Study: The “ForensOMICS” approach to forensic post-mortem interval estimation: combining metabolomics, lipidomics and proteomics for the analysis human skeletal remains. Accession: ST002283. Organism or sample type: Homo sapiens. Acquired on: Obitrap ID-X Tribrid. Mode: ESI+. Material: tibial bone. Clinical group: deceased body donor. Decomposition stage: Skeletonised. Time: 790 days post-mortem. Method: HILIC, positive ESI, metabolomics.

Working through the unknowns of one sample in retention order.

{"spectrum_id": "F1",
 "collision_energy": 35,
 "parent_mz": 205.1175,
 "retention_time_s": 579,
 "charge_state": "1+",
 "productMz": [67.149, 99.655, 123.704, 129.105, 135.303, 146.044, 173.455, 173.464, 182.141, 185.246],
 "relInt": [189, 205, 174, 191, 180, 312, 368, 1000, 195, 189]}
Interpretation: Tentative composition C8H17N2O4+. Much of the strong signal is not assigned to this ion.

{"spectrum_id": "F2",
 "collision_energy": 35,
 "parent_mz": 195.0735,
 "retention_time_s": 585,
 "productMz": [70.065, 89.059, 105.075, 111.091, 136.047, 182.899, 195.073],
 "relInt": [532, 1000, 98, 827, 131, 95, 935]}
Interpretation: C7H12N2NaO3+; most likely C7H12N2O3 as [M+Na]+. No structure assigned. This ion alone may not settle the call. Confidence 0.83.
Annotated peaks: 70.065: C4H8N+ (loss of C3H4NNaO3); 89.059: C4H9O2+ (loss of C3H3N2NaO); 111.091: C6H11N2+ (loss of CHNaO3); 195.073: precursor

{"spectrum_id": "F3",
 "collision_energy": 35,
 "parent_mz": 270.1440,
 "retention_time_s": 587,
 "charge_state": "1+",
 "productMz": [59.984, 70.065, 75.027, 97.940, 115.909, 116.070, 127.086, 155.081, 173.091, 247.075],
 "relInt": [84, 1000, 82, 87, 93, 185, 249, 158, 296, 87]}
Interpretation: Likely Gly-Pro-Pro, NCC(=O)N1CCCC1C(=O)N1CCCC1C(=O)O or a close isomer (C12H19N3O4, [M+H]+). Class: Polypeptides. Confidence 0.76.
Ranked candidates for C12H19N3O4 [M+H]+: Gly-Pro-Pro, NCC(=O)N1CCCC1C(=O)N1CCCC1C(=O)O (76%); none of these (24%)
Annotated peaks: 70.065: C4H8N+; 116.070: C5H10NO2+ (loss of C7H10N2O2); 127.086: C6H11N2O+ (loss of C6H9NO3); 155.081: C7H11N2O2+ (loss of C5H9NO2); 173.091: C7H13N2O3+ (loss of C5H7NO)

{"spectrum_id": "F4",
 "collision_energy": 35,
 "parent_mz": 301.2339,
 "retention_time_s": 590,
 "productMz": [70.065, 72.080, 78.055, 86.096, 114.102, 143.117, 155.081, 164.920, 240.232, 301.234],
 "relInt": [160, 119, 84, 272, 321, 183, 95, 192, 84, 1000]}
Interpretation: No confident match or formula.

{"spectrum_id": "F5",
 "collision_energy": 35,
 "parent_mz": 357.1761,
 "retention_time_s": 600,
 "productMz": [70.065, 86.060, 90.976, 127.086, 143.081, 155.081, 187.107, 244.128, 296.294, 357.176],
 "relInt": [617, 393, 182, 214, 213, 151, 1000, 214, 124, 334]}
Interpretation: C15H25N4O6+; most likely C15H24N4O6 as [M+H]+. No structure assigned. This scan alone may not settle the call. Confidence 0.93.
Ranked candidates for C15H24N4O6 [M+H]+: CC(NC(=O)C1CCCN1C(=O)CNC(=O)C1CC(O)CN1)C(=O)O (in silico) (16%); none of these (84%)
Annotated peaks: 70.065: C4H8N+; 86.060: C4H8NO+; 127.086: C6H11N2O+; 143.081: C6H11N2O2+; 155.081: C7H11N2O2+; 187.107: C8H15N2O3+ (loss of C7H10N2O3); 244.128: C10H18N3O4+ (loss of C5H7NO2); 357.176: precursor

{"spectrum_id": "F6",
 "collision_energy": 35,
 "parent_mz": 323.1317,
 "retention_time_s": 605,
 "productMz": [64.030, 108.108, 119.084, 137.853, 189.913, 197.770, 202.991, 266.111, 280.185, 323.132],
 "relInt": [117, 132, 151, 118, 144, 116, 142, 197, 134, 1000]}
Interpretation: Composition C12H20N4NaO5+; not identified further. This ion alone may not settle the call.

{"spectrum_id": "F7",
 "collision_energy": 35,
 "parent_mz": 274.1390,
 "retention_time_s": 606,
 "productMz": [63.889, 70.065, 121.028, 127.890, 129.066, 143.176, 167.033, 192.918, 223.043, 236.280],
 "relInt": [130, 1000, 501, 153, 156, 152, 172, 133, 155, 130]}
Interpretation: C11H20N3O5+; most likely C11H19N3O5 as [M+H]+. No structure assigned. This scan alone may not settle the call. Confidence 0.93. The spectrum may be mixed.
Ranked candidates for C11H19N3O5 [M+H]+: Pro-Ser-Ala, CC(NC(=O)C(CO)NC(=O)C1CCCN1)C(=O)O (13%); none of these (87%)
Annotated peaks: 70.065: C4H8N+; 121.028: C7H5O2+ (loss of C4H15N3O3); 129.066: C5H9N2O2+ (loss of C6H11NO3); 167.033: C8H7O4+ (loss of C3H13N3O)

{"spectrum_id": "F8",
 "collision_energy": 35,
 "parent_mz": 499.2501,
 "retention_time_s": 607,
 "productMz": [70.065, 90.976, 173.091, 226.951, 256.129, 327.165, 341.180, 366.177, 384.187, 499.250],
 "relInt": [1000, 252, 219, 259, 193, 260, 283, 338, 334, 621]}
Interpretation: No confident match or formula.

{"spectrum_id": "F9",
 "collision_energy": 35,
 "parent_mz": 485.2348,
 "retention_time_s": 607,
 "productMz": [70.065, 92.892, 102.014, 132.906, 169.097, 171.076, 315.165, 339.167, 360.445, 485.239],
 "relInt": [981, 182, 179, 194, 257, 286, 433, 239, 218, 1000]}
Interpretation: Unassigned.

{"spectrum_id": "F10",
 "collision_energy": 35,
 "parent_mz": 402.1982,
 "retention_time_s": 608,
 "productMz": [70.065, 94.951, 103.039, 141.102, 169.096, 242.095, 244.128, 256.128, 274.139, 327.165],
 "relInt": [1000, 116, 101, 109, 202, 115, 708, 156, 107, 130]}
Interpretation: C16H28N5O7+; most likely C16H27N5O7 as [M+H]+. No structure assigned. This scan alone may not settle the call. Confidence 0.88.
Annotated peaks: 70.065: C4H8N+; 103.039: C4H7O3+; 141.102: C7H13N2O+; 169.096: C8H13N2O2+; 244.128: C10H18N3O4+ (loss of C6H10N2O3); 256.128: C11H18N3O4+ (loss of C5H10N2O3); 274.139: C11H20N3O5+ (loss of C5H8N2O2); 327.165: C14H23N4O5+ (loss of C2H5NO2)

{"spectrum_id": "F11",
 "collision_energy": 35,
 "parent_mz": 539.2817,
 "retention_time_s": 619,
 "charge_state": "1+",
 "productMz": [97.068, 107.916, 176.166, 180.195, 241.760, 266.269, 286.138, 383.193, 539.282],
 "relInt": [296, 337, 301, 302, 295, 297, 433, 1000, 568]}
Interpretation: Composition C24H39N6O8+; not identified further. This scan alone may not settle the call.

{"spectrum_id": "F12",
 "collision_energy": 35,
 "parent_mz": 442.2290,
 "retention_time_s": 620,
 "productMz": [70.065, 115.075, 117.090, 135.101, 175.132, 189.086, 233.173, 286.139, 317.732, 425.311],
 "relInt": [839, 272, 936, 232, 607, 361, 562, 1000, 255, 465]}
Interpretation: Unassigned. The spectrum may be mixed.

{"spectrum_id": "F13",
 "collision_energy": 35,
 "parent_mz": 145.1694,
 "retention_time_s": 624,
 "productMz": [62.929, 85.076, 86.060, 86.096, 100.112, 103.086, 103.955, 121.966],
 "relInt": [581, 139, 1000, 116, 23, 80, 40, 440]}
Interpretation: Tentative composition C8H21N2+. Much of the strong signal is not assigned to this ion. The spectrum may be mixed.

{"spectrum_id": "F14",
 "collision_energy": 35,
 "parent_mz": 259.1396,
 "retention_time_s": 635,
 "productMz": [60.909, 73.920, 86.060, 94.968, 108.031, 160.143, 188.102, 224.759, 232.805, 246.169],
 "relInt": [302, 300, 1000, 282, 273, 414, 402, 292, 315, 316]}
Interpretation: C10H19N4O4+; most likely C10H18N4O4 as [M+H]+. No structure assigned. Class: Carboxylic acids and derivatives. This scan alone may not settle the call. Confidence 0.93.
Ranked candidates for C10H18N4O4 [M+H]+: CC(N)C(=O)N1CC(O)CC1C(=O)NCC(N)=O (in silico) (21%); none of these (79%)
Annotated peaks: 86.060: C4H8NO+ (loss of C6H11N3O3); 108.031: C5H4N2O+•; 160.143: C7H18N3O+ (loss of C3HNO3); 188.102: C7H14N3O3+ (loss of C3H5NO)

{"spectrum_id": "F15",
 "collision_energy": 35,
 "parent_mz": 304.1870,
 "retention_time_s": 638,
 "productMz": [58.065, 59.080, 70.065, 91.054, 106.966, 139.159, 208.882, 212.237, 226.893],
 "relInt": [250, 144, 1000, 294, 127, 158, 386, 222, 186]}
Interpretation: No annotation. The spectrum may be mixed.
